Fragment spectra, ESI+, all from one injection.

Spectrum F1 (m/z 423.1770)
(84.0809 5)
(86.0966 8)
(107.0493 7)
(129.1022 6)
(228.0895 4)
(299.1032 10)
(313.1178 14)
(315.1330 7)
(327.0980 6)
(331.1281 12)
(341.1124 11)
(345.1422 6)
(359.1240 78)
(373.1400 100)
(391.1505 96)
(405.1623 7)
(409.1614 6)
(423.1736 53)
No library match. Tentative formulas, best first: C20H27N2O8+ (88% of fragment height). Mass differences fit CH4O to 391.1505. Small ions: 129.1022 C6H13N2O+, 107.0493 C7H7O+, 86.0966 C5H12N+, 84.0809 C5H10N+. Retention 269 s.

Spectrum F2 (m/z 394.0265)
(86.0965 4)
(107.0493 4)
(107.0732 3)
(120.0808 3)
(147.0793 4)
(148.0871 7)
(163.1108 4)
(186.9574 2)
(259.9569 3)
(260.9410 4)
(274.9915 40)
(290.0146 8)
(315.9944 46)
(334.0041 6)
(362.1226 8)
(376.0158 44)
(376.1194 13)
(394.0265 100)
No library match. Tentative formulas, best first: C16H13ClN3O5S+ (86% of fragment height). Top candidate: [M+H]+ of C16H12ClN3O5S. Under C16H13ClN3O5S+: fragment formulas: 376.0158 C16H11ClN3O4S+, 334.0041 C14H9ClN3O3S+, 315.9944 C14H7ClN3O2S+, 290.0146 C13H9ClN3OS+, 186.9574 C2H4ClN2O4S+, 148.0871 C8H10N3+, 120.0808 C8H10N+, 107.0493 C7H7O+. Mass differences fit H2O to 376.0158. Retention 269 s.

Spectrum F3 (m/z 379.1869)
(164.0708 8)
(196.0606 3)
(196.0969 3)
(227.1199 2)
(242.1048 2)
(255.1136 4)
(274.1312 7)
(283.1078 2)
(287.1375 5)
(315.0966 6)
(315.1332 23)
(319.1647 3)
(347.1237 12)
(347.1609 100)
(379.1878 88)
Ion C19H27N2O6+, likely [M+H]+ of C19H26N2O6; structure open. (p = 0.86). Retention 269 s.
Annotated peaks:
m/z 164.0708 C9H10NO2+
m/z 315.1332 C17H19N2O4+ loss of C2H8O2
m/z 347.1609 C18H23N2O5+ loss of CH4O
m/z 379.1878 C19H27N2O6+ precursor

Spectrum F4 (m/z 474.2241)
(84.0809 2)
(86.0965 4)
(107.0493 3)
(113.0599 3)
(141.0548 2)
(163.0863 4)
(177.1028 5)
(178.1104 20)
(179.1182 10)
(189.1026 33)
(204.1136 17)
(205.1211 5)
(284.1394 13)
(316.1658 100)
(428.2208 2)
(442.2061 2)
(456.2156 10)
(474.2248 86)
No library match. Tentative formulas, best first: C24H32N3O7+ (84% of fragment height). Top candidate: [M+H]+ of C24H31N3O7. Under C24H32N3O7+: fragment formulas: 316.1658 C17H22N3O3+, 284.1394 C16H18N3O2+, 204.1136 C11H14N3O+, 189.1026 C11H13N2O+, 179.1182 C10H15N2O+, 177.1028 C10H13N2O+, 86.0965 C5H12N+. Retention 270 s.

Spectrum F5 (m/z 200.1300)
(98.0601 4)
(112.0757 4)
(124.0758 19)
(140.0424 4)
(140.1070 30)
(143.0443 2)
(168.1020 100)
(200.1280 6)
Ion C10H18NO3+, likely [M+H]+ of C10H17NO3; structure open. (p = 0.83). Retention 273 s.
Annotated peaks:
m/z 112.0757 C6H10NO+ loss of C4H8O2
m/z 124.0758 C7H10NO+ loss of C3H8O2
m/z 140.1070 C8H14NO+ loss of C2H4O2
m/z 168.1020 C9H14NO2+ loss of CH4O
m/z 200.1280 C10H18NO3+ precursor
Candidates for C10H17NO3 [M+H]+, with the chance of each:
Eprenetapopt, COCC1(CO)C(=O)C2CCN1CC2: 0.21
not listed: 0.79

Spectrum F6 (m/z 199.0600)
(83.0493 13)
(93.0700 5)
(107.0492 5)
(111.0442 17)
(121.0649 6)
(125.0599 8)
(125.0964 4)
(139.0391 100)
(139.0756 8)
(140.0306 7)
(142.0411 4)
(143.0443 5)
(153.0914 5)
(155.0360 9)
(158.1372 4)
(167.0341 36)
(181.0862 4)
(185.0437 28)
Ion C9H11O5+, likely [M+H]+ of C9H10O5; structure open. (p = 0.80). Retention 275 s.
Annotated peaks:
m/z 83.0493 C5H7O+ loss of C4H4O4
m/z 93.0700 C7H9+ loss of C2H2O5
m/z 107.0492 C7H7O+ loss of C2H4O4
m/z 111.0442 C6H7O2+ loss of C3H4O3
m/z 121.0649 C8H9O+ loss of CH2O4
m/z 125.0599 C7H9O2+ loss of C2H2O3
m/z 139.0391 C7H7O3+ loss of C2H4O2
m/z 167.0341 C8H7O4+ loss of CH4O
m/z 185.0437 C8H9O5+ loss of CH2

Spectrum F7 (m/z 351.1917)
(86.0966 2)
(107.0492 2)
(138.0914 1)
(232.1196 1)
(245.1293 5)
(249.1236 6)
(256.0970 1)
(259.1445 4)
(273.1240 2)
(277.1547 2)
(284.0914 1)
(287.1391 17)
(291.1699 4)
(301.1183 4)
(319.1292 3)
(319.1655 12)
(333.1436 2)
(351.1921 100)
Best ion formula, uncertain: C18H27N2O5+. (p = 0.82). Retention 277 s.
Annotated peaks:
m/z 86.0966 C5H12N+
m/z 107.0492 C7H7O+
m/z 138.0914 C8H12NO+
m/z 245.1293 C14H17N2O2+ loss of C4H10O3
m/z 249.1236 C13H17N2O3+ loss of C5H10O2
m/z 256.0970 C15H14NO3+ loss of C3H13NO2
m/z 259.1445 C15H19N2O2+ loss of C3H8O3
m/z 273.1240 C15H17N2O3+ loss of C3H10O2
m/z 277.1547 C15H21N2O3+ loss of C3H6O2
m/z 287.1391 C16H19N2O3+ loss of C2H8O2
m/z 291.1699 C16H23N2O3+ loss of C2H4O2
m/z 319.1655 C17H23N2O4+ loss of CH4O
m/z 351.1921 C18H27N2O5+ precursor

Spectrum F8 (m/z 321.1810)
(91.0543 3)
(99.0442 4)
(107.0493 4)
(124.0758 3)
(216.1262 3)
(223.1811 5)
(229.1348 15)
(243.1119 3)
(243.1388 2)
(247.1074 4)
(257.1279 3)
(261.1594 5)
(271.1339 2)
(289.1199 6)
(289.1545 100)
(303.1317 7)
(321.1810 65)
Best ion formula, uncertain: C17H25N2O4+. (p = 0.74). Retention 282 s.
Annotated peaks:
m/z 107.0493 C7H7O+
m/z 223.1811 C13H23N2O+ loss of C4H2O3
m/z 229.1348 C14H17N2O+ loss of C3H8O3
m/z 261.1594 C15H21N2O2+ loss of C2H4O2
m/z 289.1545 C16H21N2O3+ loss of CH4O
m/z 321.1810 C17H25N2O4+ precursor

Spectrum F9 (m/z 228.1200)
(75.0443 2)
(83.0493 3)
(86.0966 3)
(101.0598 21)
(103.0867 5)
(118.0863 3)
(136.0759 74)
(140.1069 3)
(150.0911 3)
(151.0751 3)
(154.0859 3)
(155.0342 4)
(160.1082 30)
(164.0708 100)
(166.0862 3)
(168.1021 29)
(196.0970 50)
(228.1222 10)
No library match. No formula scored well. Small ions: 160.1082 C6H14N3O2+, 101.0598 C5H9O2+. Retention 283 s.

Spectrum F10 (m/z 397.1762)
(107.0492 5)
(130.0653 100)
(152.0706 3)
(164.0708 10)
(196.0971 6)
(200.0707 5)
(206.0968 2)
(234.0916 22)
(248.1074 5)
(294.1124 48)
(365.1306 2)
Best ion formula, uncertain: C22H25N2O5+. (p = 0.65). Retention 283 s.
Annotated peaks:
m/z 107.0492 C7H7O+
m/z 130.0653 C9H8N+
m/z 164.0708 C9H10NO2+
m/z 196.0971 C10H14NO3+
m/z 200.0707 C12H10NO2+ loss of C10H15NO3
m/z 234.0916 C16H12NO+ loss of C6H13NO4
m/z 248.1074 C17H14NO+ loss of C5H11NO4
m/z 294.1124 C18H16NO3+ loss of C4H9NO2

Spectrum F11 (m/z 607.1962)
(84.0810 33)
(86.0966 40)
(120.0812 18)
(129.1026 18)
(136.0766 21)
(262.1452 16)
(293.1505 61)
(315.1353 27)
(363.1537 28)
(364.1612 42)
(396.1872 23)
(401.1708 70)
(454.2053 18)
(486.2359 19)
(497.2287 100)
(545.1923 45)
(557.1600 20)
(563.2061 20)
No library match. Tentative formulas, best first: C28H35N2O11S+ (92% of fragment height). Top candidate: [M+H]+ of C28H34N2O11S. Under C28H35N2O11S+: main product ions: 563.2061 C27H35N2O9S+, 557.1600 C27H29N2O9S+, 497.2287 C27H33N2O7+, 454.2053 C26H32NO4S+, 401.1708 C21H25N2O6+, 364.1612 C15H26NO9+, 363.1537 C22H23N2OS+, 293.1505 C15H21N2O4+, 136.0766 C8H10NO+, 129.1026 C6H13N2O+, 120.0812 C8H10N+, 86.0966 C5H12N+, 84.0810 C5H10N+. Mass differences fit CO2 to 563.2061. Retention 289 s.

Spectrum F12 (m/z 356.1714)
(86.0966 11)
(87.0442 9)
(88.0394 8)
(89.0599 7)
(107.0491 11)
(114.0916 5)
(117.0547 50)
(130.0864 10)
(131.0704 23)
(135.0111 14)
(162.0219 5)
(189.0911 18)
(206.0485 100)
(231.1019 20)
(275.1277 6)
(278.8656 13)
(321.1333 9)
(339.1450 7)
Best ion formula, uncertain: C17H26NO7+. A better scan would help confirm this. (p = 0.72). Retention 290 s.
Annotated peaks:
m/z 87.0442 C4H7O2+
m/z 89.0599 C4H9O2+
m/z 107.0491 C7H7O+
m/z 117.0547 C5H9O3+
m/z 131.0704 C6H11O3+
m/z 189.0911 C12H13O2+ loss of C5H13NO5
m/z 231.1019 C14H15O3+ loss of C3H11NO4
m/z 275.1277 C16H19O4+ loss of CH7NO3
m/z 321.1333 C17H21O6+ loss of H2O + NH3
m/z 339.1450 C17H23O7+ loss of NH3

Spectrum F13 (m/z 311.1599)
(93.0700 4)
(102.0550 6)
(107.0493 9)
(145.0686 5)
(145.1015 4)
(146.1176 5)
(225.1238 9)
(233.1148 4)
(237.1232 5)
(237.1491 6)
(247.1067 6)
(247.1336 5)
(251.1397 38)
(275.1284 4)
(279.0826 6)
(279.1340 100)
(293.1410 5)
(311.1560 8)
Best ion formula, uncertain: C15H23N2O5+. Another ion of the same compound would help confirm this. (p = 0.79). Retention 290 s.
Annotated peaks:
m/z 93.0700 C7H9+
m/z 102.0550 C4H8NO2+
m/z 107.0493 C7H7O+
m/z 145.1015 C11H13+ loss of C4H10N2O5
m/z 146.1176 C7H16NO2+ loss of C8H7NO3
m/z 225.1238 C11H17N2O3+ loss of C4H6O2
m/z 237.1232 C12H17N2O3+ loss of C3H6O2
m/z 237.1491 C14H21O3+ loss of CH2N2O2
m/z 251.1397 C13H19N2O3+ loss of C2H4O2
m/z 279.1340 C14H19N2O4+ loss of CH4O

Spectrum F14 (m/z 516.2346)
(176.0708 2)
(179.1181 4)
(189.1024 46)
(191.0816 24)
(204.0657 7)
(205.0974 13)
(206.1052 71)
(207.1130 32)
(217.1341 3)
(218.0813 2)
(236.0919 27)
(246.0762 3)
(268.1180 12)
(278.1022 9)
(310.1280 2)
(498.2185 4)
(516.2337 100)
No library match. Tentative formulas, best first: C26H34N3O8+ (97% of fragment height). Retention 294 s.

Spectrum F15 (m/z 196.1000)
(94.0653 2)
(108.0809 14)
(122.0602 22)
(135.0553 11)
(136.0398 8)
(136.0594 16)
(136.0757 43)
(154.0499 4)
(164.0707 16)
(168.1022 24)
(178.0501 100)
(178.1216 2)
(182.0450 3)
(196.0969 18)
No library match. No formula scored well. Retention 295 s.

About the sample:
Source given for the study: environmental samples
Instrument: Q Exactive
Preparation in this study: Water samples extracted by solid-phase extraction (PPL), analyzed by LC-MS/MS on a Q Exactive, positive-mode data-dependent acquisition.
Sample: setting: coral reef, Moorea; material: reef seawater dissolved organic matter (PPL extract); extract: solid-phase extraction (PPL)
Study: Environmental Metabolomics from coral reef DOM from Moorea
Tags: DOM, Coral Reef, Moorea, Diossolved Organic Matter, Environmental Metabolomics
